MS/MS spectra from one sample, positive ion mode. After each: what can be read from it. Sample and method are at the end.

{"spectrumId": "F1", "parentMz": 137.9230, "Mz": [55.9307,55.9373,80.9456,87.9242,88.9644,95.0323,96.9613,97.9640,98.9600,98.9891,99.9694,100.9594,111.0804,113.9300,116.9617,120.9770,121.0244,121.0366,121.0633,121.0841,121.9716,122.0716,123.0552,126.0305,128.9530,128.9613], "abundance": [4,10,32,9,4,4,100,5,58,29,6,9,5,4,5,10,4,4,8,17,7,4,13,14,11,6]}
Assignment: Likely inorganic or metal-containing ion. Confidence 0.80. tR 9 s.

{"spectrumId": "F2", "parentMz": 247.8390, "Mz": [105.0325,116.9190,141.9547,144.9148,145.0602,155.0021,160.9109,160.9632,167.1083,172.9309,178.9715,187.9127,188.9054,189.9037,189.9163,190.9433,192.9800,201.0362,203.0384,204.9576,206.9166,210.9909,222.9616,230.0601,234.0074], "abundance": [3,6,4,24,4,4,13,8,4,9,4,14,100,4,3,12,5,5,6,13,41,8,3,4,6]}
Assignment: Likely inorganic or metal-containing ion. Confidence 0.65. tR 25 s.

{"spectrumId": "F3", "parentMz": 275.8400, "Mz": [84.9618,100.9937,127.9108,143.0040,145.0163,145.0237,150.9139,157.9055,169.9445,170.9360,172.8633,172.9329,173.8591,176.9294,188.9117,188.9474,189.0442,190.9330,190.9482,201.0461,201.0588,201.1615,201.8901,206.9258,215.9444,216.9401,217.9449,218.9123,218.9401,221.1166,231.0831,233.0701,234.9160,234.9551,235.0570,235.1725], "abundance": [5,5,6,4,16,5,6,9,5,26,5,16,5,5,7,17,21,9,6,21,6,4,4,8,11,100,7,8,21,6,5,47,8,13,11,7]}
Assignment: Likely inorganic or metal-containing ion. Confidence 0.65. tR 23 s.

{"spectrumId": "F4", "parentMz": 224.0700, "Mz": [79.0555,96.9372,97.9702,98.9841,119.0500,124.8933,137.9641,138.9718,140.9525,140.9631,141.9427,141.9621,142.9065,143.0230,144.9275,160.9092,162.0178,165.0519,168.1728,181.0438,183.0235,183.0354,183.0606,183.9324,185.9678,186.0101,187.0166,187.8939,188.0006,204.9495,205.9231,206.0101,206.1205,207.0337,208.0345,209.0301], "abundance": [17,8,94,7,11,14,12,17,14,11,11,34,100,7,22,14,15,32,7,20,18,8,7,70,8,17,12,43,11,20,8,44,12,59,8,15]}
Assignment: Likely inorganic or metal-containing ion. A better scan would help confirm this. Confidence 0.78. tR 12 s.

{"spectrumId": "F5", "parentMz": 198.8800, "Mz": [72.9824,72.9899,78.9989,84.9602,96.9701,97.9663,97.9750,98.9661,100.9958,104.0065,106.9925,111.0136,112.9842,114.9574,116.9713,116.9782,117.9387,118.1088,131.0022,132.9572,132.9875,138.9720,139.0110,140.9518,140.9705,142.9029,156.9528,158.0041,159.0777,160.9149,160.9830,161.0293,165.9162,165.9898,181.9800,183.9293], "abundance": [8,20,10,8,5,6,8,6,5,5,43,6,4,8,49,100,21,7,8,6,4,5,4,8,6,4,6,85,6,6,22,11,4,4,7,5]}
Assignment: Likely inorganic or metal-containing ion. Confidence 0.65. tR 24 s.

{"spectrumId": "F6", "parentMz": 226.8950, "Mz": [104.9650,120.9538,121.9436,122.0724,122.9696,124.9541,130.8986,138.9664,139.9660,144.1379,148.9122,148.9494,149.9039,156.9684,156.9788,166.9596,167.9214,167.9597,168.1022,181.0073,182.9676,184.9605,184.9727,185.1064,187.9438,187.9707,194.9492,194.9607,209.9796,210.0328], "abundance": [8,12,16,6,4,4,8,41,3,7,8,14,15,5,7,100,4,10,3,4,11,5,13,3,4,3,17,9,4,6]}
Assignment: Likely inorganic or metal-containing ion. Confidence 0.65. tR 29 s.

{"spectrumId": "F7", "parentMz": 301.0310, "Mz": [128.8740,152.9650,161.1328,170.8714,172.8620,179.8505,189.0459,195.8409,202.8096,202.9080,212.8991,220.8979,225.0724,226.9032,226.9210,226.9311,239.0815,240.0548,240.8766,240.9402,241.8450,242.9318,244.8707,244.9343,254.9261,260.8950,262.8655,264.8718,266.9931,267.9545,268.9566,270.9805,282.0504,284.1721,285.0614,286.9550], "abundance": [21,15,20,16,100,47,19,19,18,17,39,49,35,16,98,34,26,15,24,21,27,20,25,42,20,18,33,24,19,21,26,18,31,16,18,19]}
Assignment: Likely inorganic or metal-containing ion. Confidence 0.65. tR 30 s.

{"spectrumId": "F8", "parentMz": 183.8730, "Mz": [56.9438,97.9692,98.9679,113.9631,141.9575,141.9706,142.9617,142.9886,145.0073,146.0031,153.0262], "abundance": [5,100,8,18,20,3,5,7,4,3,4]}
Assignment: Likely inorganic or metal-containing ion. Confidence 0.80. tR 14 s.

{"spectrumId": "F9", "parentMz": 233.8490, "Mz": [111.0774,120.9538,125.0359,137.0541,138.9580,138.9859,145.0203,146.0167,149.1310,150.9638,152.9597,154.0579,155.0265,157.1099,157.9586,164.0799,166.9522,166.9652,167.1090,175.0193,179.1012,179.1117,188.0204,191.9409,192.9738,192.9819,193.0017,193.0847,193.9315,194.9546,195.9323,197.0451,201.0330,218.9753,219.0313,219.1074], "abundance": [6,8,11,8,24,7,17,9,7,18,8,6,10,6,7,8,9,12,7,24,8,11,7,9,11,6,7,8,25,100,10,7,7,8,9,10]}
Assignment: Ion formula probably C4BrCl2NNa+. Much of the strong signal is not assigned to this ion. tR 2 s.

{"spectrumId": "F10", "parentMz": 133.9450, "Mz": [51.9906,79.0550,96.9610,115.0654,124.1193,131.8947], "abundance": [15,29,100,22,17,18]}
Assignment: Likely inorganic or metal-containing ion. A better scan would help confirm this. Confidence 0.55. tR 11 s.

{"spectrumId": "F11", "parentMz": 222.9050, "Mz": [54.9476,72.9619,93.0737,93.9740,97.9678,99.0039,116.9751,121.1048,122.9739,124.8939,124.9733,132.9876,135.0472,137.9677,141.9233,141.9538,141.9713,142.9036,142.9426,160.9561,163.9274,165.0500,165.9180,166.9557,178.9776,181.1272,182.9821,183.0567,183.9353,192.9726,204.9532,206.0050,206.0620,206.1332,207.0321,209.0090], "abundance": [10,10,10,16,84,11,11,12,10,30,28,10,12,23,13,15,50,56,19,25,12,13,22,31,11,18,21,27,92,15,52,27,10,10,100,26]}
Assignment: Likely inorganic or metal-containing ion. Confidence 0.65. tR 9 s.

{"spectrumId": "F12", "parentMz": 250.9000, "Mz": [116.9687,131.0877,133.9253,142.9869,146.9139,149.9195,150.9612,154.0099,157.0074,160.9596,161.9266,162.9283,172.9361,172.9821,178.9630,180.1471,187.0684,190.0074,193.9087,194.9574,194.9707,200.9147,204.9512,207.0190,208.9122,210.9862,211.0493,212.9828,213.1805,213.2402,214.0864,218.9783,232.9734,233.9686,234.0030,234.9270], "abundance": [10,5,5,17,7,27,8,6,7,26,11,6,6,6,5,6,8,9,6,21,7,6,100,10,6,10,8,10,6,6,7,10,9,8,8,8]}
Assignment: Likely inorganic or metal-containing ion. Confidence 0.65. tR 2 s.

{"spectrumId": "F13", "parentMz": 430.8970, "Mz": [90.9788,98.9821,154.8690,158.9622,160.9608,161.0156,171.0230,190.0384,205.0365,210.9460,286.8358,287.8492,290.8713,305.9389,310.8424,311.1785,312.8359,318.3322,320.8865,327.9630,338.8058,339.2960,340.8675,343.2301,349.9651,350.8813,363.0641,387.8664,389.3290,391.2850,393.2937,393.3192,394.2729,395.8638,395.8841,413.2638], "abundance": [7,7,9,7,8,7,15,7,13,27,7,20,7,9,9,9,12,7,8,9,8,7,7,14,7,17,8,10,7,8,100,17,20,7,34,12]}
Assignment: Likely inorganic or metal-containing ion. A better scan would help confirm this. Confidence 0.50. tR 27 s.

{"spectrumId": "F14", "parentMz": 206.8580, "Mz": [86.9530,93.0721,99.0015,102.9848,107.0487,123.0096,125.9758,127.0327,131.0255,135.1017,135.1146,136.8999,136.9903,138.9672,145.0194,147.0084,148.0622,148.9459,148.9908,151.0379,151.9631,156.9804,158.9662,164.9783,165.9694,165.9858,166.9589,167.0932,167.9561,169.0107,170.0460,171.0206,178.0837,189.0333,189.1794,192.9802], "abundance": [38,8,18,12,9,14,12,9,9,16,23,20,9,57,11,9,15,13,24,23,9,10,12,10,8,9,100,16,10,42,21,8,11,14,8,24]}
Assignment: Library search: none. No confident formula. tR 5 s.

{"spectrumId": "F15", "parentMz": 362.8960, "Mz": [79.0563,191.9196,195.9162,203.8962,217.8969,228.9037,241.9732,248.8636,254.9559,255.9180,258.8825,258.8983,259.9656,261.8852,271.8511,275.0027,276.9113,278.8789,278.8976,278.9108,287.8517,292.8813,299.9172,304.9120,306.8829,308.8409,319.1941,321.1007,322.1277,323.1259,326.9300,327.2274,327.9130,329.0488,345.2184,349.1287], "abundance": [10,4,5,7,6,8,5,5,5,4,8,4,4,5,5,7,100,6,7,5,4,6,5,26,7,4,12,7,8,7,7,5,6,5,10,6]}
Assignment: Likely inorganic or metal-containing ion. Confidence 0.65. tR 29 s.

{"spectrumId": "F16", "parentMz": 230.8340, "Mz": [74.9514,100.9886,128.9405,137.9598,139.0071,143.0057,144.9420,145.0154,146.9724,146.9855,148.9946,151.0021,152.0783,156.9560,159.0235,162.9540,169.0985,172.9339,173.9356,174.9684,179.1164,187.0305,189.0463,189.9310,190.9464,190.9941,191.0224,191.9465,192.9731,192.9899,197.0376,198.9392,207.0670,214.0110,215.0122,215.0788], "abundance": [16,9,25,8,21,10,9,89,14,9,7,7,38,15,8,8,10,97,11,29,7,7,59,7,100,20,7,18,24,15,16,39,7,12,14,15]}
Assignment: Ion formula probably C4HBrKS2+. Much of the strong signal is not assigned to this ion. tR 23 s.

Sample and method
Sample origin: Lecanicillium psalliotae
Acquired on: Xevo TQ MS
Sample: strain: H35; medium: brown rice
Dataset: L psaliote H35 pure compared on three substrates
MassIVE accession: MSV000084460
